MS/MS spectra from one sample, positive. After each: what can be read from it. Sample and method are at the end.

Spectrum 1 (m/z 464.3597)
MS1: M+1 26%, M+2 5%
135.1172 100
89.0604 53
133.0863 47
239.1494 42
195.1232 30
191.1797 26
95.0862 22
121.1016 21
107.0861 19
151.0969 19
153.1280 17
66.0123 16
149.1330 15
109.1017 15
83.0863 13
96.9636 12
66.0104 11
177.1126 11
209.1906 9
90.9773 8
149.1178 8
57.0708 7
Formula candidates: C24H50NO7+ (89% of fragment height). If right, neutral C24H46O7, [M+NH4]+. Under C24H50NO7+: fragment formulas: 239.1494 C10H23O6+, 209.1906 C14H25O+, 195.1232 C8H19O5+, 191.1797 C14H23+, 153.1280 C10H17O+, 151.0969 C6H15O4+, 149.1330 C11H17+, 149.1178 C7H17O3+, 135.1172 C10H15+, 121.1016 C9H13+, 109.1017 C8H13+, 107.0861 C8H11+, 95.0862 C7H11+, 83.0863 C6H11+, 57.0708 C4H9+. It comes off at 2078 s. CE 27.5.

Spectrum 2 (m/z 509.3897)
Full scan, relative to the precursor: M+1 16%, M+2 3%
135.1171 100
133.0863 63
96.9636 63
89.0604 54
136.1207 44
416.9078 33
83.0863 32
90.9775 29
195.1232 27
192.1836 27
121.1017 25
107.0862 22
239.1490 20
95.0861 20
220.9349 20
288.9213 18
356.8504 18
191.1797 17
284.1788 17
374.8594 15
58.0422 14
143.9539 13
C26H54NO8+; most likely C26H50O8 as [M+NH4]+. No structure assigned. The selected precursor is its M+1 isotope peak. It comes off at 2079 s. CE 27.5.

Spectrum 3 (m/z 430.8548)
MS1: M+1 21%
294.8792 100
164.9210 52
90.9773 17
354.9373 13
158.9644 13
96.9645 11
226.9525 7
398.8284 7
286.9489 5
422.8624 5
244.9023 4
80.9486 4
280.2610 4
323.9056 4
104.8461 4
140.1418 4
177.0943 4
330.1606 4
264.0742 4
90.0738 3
Likely inorganic or metal-containing ion. It comes off at 2079 s. CE 27.5.

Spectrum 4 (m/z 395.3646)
395.3640 100 C24H47N2O2+ (precursor)
377.3536 55 C24H45N2O+
197.2018 37 C12H25N2+
66.0000 32
135.1173 17 C10H15+
133.0865 15
89.0606 12
164.9215 9
96.9627 8
121.1017 7 C9H13+
191.1803 5 C14H23+
83.0863 5 C6H11+
316.9491 5
298.9364 4
197.1622 4
66.0731 4
149.1181 4
90.0041 4
84.1075 4
241.8555 3
Tentative composition C24H47N2O2+. The spectrum may be mixed. It comes off at 2079 s. CE 27.5.

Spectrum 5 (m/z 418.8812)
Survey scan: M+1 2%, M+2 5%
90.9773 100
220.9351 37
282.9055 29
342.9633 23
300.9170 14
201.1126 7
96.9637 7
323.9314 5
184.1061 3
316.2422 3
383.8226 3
Likely inorganic or metal-containing ion. It comes off at 2080 s. CE 27.5.

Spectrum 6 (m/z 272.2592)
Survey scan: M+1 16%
272.2590 100 C16H34NO2+ (precursor)
104.0712 19 C4H10NO2+
58.0661 10 C3H8N+
96.9636 6
57.0708 4 C4H9+
71.0864 2 C5H11+
90.9773 2
85.1019 1 C6H13+
254.2480 1 C16H32NO+
195.1385 1
212.1649 1
67.0550 1 C5H7+
163.8715 1
121.9702 1
82.0741 1
56.0207 1
86.0193 1
Tentatively 2-(Dodecyldimethylammonio)acetate, CCCCCCCCCCCC[N+](C)(C)CC(=O)[O-] or a related isomer (C16H33NO2, [M+H]+). Class: Carboxylic acids and derivatives. It comes off at 2081 s. CE 27.5.
Chance of each structure for C16H33NO2 [M+H]+: 2-(Dodecyldimethylammonio)acetate, CCCCCCCCCCCC[N+](C)(C)CC(=O)[O-] 0.68; something else 0.32

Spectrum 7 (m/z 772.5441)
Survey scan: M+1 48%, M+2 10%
135.1172 100 C10H15+
133.0863 58 C6H13O3+
89.0604 58 C4H9O2+
121.1017 24 C9H13+
107.0862 19 C8H11+
191.1800 15 C14H23+
177.1126 15 C8H17O4+
93.0706 13 C7H9+
83.0863 13 C6H11+
149.1178 11 C7H17O3+
96.9648 11
149.1328 9 C11H17+
109.1018 8 C8H13+
87.0449 6 C4H7O2+
69.0708 5 C5H9+
283.1757 4 C12H27O7+
95.0863 4 C7H11+
79.0147 4
758.1157 4
151.0970 4
737.3170 4
756.7903 4
Tentative composition C38H78NO14+. This spectrum alone may not be enough to confirm it. It comes off at 2081 s. CE 27.5.

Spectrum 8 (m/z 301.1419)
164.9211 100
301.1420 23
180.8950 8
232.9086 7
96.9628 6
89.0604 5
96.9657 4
Composition C16H22NaO4+; not identified further. Another ion of the same compound would help confirm this. Much of the strong signal is not assigned to this ion. The spectrum may be mixed. It comes off at 2081 s. CE 27.5.

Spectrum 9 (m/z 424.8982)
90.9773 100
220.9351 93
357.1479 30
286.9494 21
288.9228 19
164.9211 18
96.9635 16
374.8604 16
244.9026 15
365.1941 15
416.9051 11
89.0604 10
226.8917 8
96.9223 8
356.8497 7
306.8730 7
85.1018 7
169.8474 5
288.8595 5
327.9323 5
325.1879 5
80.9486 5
Likely inorganic or metal-containing ion. The spectrum may be mixed. It comes off at 2081 s. CE 27.5.

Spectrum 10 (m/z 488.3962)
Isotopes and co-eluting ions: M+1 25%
327.2535 100 C19H35O4+
57.0708 53 C4H9+
127.1123 49 C8H15O+
294.8791 35
145.1228 27 C8H17O2+
96.9645 24
90.9773 18
313.2744 16 C19H37O3+
164.9210 14
358.1487 9
215.1274 8
352.8409 8
80.9487 8
169.1383 7
172.0581 7
239.9195 7
292.0188 7
96.9617 7
315.7547 7
Tentative composition C27H54NO6+. It comes off at 2082 s. CE 27.5.

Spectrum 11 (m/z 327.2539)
98.9848 100
57.0708 45 C4H9+
159.0421 28
109.1018 27 C8H13+
89.0604 23
95.0862 21 C7H11+
127.1122 20 C8H15O+
233.0368 19
81.0706 18 C6H9+
96.9643 16
174.9926 16
327.2537 15 C19H35O4+ (precursor)
67.0551 12 C5H7+
83.0863 12 C6H11+
123.1174 12 C9H15+
133.0862 12
145.1228 12 C8H17O2+
129.0549 9 C6H9O3+
217.1957 9 C16H25+
69.0707 8 C5H9+
153.0699 7
97.1018 7 C7H13+
Tentative composition C19H35O4+. May be an in-source fragment. The spectrum may be mixed. It comes off at 2082 s. CE 27.5.

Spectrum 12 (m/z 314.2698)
91.0549 100 C7H7+
279.2320 83 C18H31O2+
95.0862 69 C7H11+
96.9651 66
92.0583 65
57.0709 62 C4H9+
109.1019 49 C8H13+
81.0705 45 C6H9+
133.0864 44
71.0864 38 C5H11+
96.9623 37
247.9105 32
103.0760 32 C5H11O2+
83.0860 32 C6H11+
87.9898 28
121.1021 28 C9H13+
A weak lead: FA 18:2;O, C18H32O3, [M+NH4]+. The spectrum may be mixed. It comes off at 2082 s. CE 27.5.

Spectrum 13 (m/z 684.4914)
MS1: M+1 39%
135.1172 100 C10H15+
133.0864 58 C6H13O3+
89.0604 54 C4H9O2+
121.1017 21 C9H13+
191.1801 21 C14H23+
83.0863 16 C6H11+
107.0861 14 C8H11+
177.1127 13 C8H17O4+
149.1328 10 C11H17+
109.1018 9 C8H13+
149.1177 7 C7H17O3+
239.1495 7 C10H23O6+
195.1234 7 C8H19O5+
69.0707 7 C5H9+
283.1756 7 C12H27O7+
96.9631 7
95.0862 6 C7H11+
93.0705 6 C7H9+
107.0709 6 C4H11O3+
123.1173 4 C9H15+
87.0811 4 C5H11O+
97.1018 4
C34H70NO12+; most likely C34H66O12 as [M+NH4]+. No structure assigned. It comes off at 2083 s. CE 27.5.
Chance of each structure for C34H66O12 [M+NH4]+: CC(C)CC(C)(C#CC(C)(CC(C)C)OCCOCCOCCOCCOCCO)OCCOCCOCCOCCOCCO 0.21; something else 0.79

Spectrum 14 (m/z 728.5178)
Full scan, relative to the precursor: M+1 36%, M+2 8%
135.1172 100 C10H15+
133.0864 69 C6H13O3+
89.0605 59 C4H9O2+
121.1018 20 C9H13+
107.0861 18 C8H11+
191.1796 16 C14H23+
83.0863 16 C6H11+
177.1128 13 C8H17O4+
149.1178 12 C7H17O3+
149.1329 12 C11H17+
93.0705 9 C7H9+
69.0707 9 C5H9+
283.1768 8 C12H27O7+
95.0862 7 C7H11+
96.9646 7
87.0448 6 C4H7O2+
239.1493 5 C10H23O6+
107.0709 5 C4H11O3+
57.0708 5 C4H9+
195.1234 4 C8H19O5+
97.1018 4
87.0811 4
Tentative composition C36H74NO13+. This spectrum alone may not be enough to confirm it. It comes off at 2083 s. CE 27.5.
Chance of each structure for C36H70O13 [M+NH4]+: CCCCCCCCCC(=O)OCCOCCOCCOCCOCCOCCOCCOCCOCCOCCOC(=O)CCCCC 0.12; CCCCC(CC)C(=O)OCCOCCOCCOCCOCCOCCOCCOCCOCCOCCOC(=O)C(CC)CCCC 0.08; CCCCCCCC(=O)OCCOCCOCCOCCOCCOCCOCCOCCOCCOCCOC(=O)C(CC)CCCC 0.04; something else 0.76

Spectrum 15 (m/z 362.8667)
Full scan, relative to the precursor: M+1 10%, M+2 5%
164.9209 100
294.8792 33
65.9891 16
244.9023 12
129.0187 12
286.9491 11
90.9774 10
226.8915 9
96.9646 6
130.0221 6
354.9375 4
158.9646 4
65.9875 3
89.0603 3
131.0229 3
Likely inorganic or metal-containing ion. It comes off at 2083 s. CE 27.5.

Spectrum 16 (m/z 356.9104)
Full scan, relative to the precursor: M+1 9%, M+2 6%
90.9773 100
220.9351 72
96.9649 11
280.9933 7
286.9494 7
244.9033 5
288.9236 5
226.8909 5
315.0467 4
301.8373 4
Likely inorganic or metal-containing ion. A better scan would help confirm this. It comes off at 2083 s. CE 27.5.

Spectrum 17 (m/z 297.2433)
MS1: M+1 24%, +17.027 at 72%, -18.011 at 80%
279.2328 100 C18H31O2+
96.9644 84
121.1016 59 C9H13+
232.9289 59
81.0706 58 C6H9+
166.9166 56
107.0861 53 C8H11+
95.0863 53 C7H11+
109.1018 44 C8H13+
57.0707 42 C4H9+
67.0550 41 C5H7+
69.0707 38 C5H9+
149.1329 36 C11H17+
250.9396 33
83.0863 32 C6H11+
141.1276 30 C9H17O+
103.0396 30 C4H7O3+
85.1020 29 C6H13+
164.9210 27
97.0655 26 C6H9O+
123.1172 26 C9H15+
71.0863 23 C5H11+
C18H33O3+; most likely C18H32O3 as [M+H]+. No structure assigned. It comes off at 2084 s. CE 27.5.

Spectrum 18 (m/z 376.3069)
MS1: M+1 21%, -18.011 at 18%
135.1171 100 C10H15+
96.9631 67
151.0971 66 C6H15O4+
89.0604 49
121.1018 45 C9H13+
95.0863 42 C7H11+
191.1796 39 C14H23+
164.9209 37
83.0863 32 C6H11+
149.1330 29 C11H17+
90.9775 25
236.8232 24
239.0659 23
254.8937 23
63.8939 23
69.0707 22 C5H9+
240.9168 22
136.1354 21
53.0485 21
207.7711 21
211.9413 18
71.0863 18 C5H11+
Tentative composition C20H42NO5+. It comes off at 2084 s. CE 27.5.
Chance of each structure for C20H38O5 [M+NH4]+: 3-(10-hydroxydecanoyloxy)decanoic acid, CCCCCCCC(CC(=O)O)OC(=O)CCCCCCCCCO 0.16; 2,3,4-trihydroxybutyl 4,8,12-trimethyltridec-3-enoate, CC(=CCC(=O)OCC(O)C(O)CO)CCCC(C)CCCC(C)C 0.04; something else 0.80

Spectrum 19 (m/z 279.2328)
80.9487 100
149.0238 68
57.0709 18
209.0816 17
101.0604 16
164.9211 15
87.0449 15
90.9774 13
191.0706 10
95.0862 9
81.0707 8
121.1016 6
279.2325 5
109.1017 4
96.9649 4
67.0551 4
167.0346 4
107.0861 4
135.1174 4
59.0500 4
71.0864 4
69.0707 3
Composition C18H31O2+; not identified further. A better scan would help confirm this. Much of the strong signal is not assigned to this ion. The spectrum may be mixed. It comes off at 2084 s. CE 27.5.

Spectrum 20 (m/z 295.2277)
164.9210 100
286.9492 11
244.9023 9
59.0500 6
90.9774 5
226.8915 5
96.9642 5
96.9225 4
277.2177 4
Tentative composition C18H31O3+. Much of the strong signal is not assigned to this ion. The spectrum may be mixed. It comes off at 2084 s. CE 27.5.

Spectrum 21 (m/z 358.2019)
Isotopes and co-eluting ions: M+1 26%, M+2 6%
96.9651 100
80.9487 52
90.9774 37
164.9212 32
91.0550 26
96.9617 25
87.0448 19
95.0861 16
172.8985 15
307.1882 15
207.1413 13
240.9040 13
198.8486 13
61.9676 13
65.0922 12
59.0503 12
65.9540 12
Tentative composition C21H28NO4+. A better scan would help confirm this. Much of the strong signal is not assigned to this ion. It comes off at 2085 s. CE 27.5.

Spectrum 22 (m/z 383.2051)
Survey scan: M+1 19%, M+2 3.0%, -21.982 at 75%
383.2049 100 C18H32NaO7+ (precursor)
327.1420 17 C14H24NaO7+
267.1210 7 C12H20NaO5+
281.1367 4 C13H22NaO5+
164.9208 2
207.0631 1 C9H12NaO4+
96.9637 1
225.0738 1 C9H14NaO5+
253.0690 1
309.1314 1
327.1622 1
181.0841 1
[M+Na]+ of C18H32O7, probably Tributyl citrate, CCCCOC(=O)CC(O)(CC(=O)OCCCC)C(=O)OCCCC. Class: Carboxylic acids and derivatives. It comes off at 2085 s. CE 27.5.
Chance of each structure for C18H32O7 [M+Na]+: Tributyl citrate, CCCCOC(=O)CC(O)(CC(=O)OCCCC)C(=O)OCCCC 0.88; tris(2-methylpropyl) 2-hydroxypropane-1,2,3-tricarboxylate, CC(C)COC(=O)CC(O)(CC(=O)OCC(C)C)C(=O)OCC(C)C 0.06; something else 0.06

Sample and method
Source: Homo sapiens
MS platform: Thermo Q Exactive Orbitrap
Material: adipose tissue
Clinical group: healthy
Extract: acetonitrile phase (polar lipids)
This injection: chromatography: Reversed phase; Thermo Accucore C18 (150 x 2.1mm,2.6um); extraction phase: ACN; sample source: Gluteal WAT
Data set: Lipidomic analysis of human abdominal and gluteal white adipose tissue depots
